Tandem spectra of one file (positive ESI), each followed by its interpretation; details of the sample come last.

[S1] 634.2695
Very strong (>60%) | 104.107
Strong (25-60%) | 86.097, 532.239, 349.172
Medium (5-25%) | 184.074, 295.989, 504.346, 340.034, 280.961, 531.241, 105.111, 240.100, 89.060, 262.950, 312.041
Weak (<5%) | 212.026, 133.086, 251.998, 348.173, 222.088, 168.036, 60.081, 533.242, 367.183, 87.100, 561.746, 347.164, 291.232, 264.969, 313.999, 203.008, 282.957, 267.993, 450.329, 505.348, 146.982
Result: Fragments with one fitting formula: 104.107 C5H14NO+, 89.060 C4H9O2+, 86.097 C5H12N+. Possible markers: 104.107 (choline). Retention 23.9 min.

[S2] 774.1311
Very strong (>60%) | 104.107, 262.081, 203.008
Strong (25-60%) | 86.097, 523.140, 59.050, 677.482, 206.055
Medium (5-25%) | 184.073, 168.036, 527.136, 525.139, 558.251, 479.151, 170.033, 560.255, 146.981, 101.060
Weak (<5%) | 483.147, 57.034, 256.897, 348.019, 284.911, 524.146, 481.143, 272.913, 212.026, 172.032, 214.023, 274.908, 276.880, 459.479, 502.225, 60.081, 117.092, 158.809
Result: Fragments with one fitting formula: 104.107 C5H14NO+, 101.060 C5H9O2+, 86.097 C5H12N+, 59.050 C3H7O+. Possible markers: 104.107 (choline). Retention 23.9 min.

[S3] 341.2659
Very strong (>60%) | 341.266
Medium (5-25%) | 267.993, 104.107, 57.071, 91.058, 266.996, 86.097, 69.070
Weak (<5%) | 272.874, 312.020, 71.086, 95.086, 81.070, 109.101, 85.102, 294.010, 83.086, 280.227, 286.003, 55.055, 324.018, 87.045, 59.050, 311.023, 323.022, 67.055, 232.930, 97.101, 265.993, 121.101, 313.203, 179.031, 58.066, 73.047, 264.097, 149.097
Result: Fragments with one fitting formula: 121.101 C9H13+, 109.101 C8H13+, 104.107 C5H14NO+, 97.101 C7H13+, 95.086 C7H11+, 87.045 C4H7O2+, 86.097 C5H12N+, 85.102 C6H13+, 83.086 C6H11+, 81.070 C6H9+, 71.086 C5H11+, 69.070 C5H9+, 67.055 C5H7+, 59.050 C3H7O+, 58.066 C3H8N+, 57.071 C4H9+, 55.055 C4H7+. Possible markers: 104.107 (choline). Retention 23.9 min.

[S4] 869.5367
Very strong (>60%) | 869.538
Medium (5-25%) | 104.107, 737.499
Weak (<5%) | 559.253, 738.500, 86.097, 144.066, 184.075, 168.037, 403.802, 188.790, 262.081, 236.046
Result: Mass differences fit C5H8O4 to 737.499. Fragments with one fitting formula: 144.066 C6H10NO3+, 104.107 C5H14NO+, 86.097 C5H12N+. Possible markers: 104.107 (choline). Retention 24.0 min.

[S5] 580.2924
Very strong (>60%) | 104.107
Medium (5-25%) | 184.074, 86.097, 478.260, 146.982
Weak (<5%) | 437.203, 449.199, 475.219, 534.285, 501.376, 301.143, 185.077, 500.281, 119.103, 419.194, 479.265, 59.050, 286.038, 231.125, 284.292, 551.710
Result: Fragments with one fitting formula: 104.107 C5H14NO+, 86.097 C5H12N+. Possible markers: 104.107 (choline). Retention 24.0 min.

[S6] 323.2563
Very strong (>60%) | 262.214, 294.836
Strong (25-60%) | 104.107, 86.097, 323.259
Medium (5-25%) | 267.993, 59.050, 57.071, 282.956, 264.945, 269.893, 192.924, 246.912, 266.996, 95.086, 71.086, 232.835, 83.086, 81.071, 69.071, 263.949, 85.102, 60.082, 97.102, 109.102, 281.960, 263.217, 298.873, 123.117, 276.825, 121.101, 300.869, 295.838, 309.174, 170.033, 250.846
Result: Fragments with one fitting formula: 123.117 C9H15+, 121.101 C9H13+, 109.102 C8H13+, 104.107 C5H14NO+, 97.102 C7H13+, 95.086 C7H11+, 86.097 C5H12N+, 85.102 C6H13+, 83.086 C6H11+, 81.071 C6H9+, 71.086 C5H11+, 69.071 C5H9+, 60.082 C3H10N+, 59.050 C3H7O+, 57.071 C4H9+. Possible markers: 104.107 (choline), 86.097 (leucine or isoleucine immonium). Retention 24.1 min.

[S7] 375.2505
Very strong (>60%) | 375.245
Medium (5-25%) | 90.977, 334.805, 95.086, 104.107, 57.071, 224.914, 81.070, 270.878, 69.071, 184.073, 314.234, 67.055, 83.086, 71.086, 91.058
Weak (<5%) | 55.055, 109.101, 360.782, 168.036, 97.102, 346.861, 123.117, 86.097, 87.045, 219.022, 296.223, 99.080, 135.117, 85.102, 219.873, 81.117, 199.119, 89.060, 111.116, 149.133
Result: Fragments with one fitting formula: 149.133 C11H17+, 135.117 C10H15+, 123.117 C9H15+, 109.101 C8H13+, 104.107 C5H14NO+, 97.102 C7H13+, 95.086 C7H11+, 89.060 C4H9O2+, 87.045 C4H7O2+, 86.097 C5H12N+, 85.102 C6H13+, 83.086 C6H11+, 81.070 C6H9+, 71.086 C5H11+, 69.071 C5H9+, 67.055 C5H7+, 57.071 C4H9+, 55.055 C4H7+. Possible markers: 104.107 (choline). Retention 24.1 min.

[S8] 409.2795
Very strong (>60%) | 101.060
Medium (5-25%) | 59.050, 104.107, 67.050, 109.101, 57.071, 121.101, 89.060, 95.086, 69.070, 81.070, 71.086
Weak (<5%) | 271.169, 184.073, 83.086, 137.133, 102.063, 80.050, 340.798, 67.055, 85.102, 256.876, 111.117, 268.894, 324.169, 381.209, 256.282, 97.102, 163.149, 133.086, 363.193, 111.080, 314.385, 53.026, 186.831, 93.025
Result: Likely formula C20H40O8 ([M+H]+, ion C20H41O8+). A better scan would help confirm this. Retention 24.1 min.
Annotated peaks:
- 121.101 C9H13+
- 109.101 C8H13+
- 101.060 C5H9O2+
- 95.086 C7H11+
- 89.060 C4H9O2+
- 81.070 C6H9+
- 71.086 C5H11+
- 69.070 C5H9+
- 59.050 C3H7O+
- 57.071 C4H9+

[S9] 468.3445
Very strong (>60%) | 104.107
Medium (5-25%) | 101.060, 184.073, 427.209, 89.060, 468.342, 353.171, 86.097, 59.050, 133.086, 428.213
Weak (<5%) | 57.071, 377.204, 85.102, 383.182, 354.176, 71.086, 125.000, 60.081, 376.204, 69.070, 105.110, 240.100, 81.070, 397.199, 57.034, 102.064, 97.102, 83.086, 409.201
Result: Likely the lipid LPC O-15:0 (C23H50NO6P, [M+H]+). Retention 24.2 min.
Annotated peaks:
- 468.342 C23H51NO6P+ (precursor)
- 184.073 C5H15NO4P+
- 104.107 C5H14NO+
- 101.060 C5H9O2+
- 86.097 C5H12N+
- 59.050 C3H7O+
- 57.071 C4H9+

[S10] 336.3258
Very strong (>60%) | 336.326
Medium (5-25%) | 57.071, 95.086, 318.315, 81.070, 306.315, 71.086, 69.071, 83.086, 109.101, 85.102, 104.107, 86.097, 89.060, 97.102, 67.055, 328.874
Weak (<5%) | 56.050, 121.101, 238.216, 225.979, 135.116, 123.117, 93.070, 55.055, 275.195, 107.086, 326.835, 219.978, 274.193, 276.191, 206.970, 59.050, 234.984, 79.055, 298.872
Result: Tentatively the lipid SPB 22:2;O2 (C22H43NO2, [M+H-H2O]+). Retention 24.2 min.
Annotated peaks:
- 336.326 C22H42NO+ (precursor)
- 135.116 C10H15+
- 123.117 C9H15+
- 121.101 C9H13+
- 109.101 C8H13+
- 107.086 C8H11+
- 104.107 C5H14NO+
- 97.102 C7H13+
- 95.086 C7H11+
- 93.070 C7H9+
- 86.097 C5H12N+
- 85.102 C6H13+
- 83.086 C6H11+
- 81.070 C6H9+
- 79.055 C6H7+
- 71.086 C5H11+
- 69.071 C5H9+
- 67.055 C5H7+
- 59.050 C3H7O+
- 57.071 C4H9+
- 56.050 C3H6N+
- 55.055 C4H7+

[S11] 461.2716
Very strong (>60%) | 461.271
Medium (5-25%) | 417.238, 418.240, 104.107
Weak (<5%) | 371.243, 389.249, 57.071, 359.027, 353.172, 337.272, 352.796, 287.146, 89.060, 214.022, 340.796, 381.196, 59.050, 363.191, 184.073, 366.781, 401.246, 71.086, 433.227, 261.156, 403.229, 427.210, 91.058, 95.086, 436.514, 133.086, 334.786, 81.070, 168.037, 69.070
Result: Fragments with one fitting formula: 104.107 C5H14NO+, 95.086 C7H11+, 89.060 C4H9O2+, 81.070 C6H9+, 71.086 C5H11+, 69.070 C5H9+, 59.050 C3H7O+, 57.071 C4H9+. Possible markers: 104.107 (choline). Retention 24.2 min.

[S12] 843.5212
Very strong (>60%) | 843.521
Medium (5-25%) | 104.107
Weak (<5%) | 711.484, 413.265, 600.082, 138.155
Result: Mass differences fit C5H8O4 to 711.484. Fragments with one fitting formula: 104.107 C5H14NO+. Possible markers: 104.107 (choline). Retention 24.3 min.

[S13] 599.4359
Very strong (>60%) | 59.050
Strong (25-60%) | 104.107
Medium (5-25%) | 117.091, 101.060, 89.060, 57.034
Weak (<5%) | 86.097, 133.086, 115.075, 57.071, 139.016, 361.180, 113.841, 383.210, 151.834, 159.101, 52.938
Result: Tentatively CC(O)COC(C)COC(C)COC(C)COC(C)COCC(C)OCC(C)OCC(C)OCC(C)OCC(C)O or a related isomer (C30H62O11, [M+H]+). Likely class: Organooxygen compounds. Retention 24.3 min.
Ranked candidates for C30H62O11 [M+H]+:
- PPG (10), CC(O)COC(C)COC(C)COC(C)COC(C)COC(C)COC(C)COC(C)COC(C)COC(C)CO: 0.30
- CC(O)COC(C)COC(C)COC(C)COC(C)COCC(C)OCC(C)OCC(C)OCC(C)OCC(C)O: 0.09
- not listed: 0.61
Annotated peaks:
- 133.086 C6H13O3+
- 117.091 C6H13O2+
- 101.060 C5H9O2+
- 89.060 C4H9O2+
- 59.050 C3H7O+
- 57.034 C3H5O+

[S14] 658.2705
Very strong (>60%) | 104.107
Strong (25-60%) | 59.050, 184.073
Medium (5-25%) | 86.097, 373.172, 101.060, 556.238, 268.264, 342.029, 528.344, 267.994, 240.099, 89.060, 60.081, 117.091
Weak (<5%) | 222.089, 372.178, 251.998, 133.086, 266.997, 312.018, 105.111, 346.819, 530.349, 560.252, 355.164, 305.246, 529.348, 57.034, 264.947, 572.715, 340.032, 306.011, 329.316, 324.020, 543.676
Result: Fragments with one fitting formula: 117.091 C6H13O2+, 104.107 C5H14NO+, 101.060 C5H9O2+, 89.060 C4H9O2+, 86.097 C5H12N+, 60.081 C3H10N+, 59.050 C3H7O+. Possible markers: 104.107 (choline). Retention 24.3 min.

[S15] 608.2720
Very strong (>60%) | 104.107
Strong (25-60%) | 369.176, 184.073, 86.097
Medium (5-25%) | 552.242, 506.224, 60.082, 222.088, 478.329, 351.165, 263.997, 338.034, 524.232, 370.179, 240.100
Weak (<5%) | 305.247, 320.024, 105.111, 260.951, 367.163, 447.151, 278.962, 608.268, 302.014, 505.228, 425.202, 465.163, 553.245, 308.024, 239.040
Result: Fragments with one fitting formula: 104.107 C5H14NO+, 86.097 C5H12N+, 60.082 C3H10N+. Possible markers: 104.107 (choline). Retention 24.4 min.

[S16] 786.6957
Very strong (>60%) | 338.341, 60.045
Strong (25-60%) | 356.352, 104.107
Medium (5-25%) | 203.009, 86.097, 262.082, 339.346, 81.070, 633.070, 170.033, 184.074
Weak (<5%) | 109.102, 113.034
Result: Fragments with one fitting formula: 104.107 C5H14NO+, 86.097 C5H12N+, 81.070 C6H9+, 60.045 C2H6NO+. Possible markers: 104.107 (choline). Retention 24.4 min.

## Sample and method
Organism or sample type: Bathymodiolus azoricus
Instrument: Q Exactive
Preparation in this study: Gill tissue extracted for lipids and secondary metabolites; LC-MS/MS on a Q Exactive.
Material: gill tissue
Project: Bathymodiolus comp
Tags: metabolomics
Accession: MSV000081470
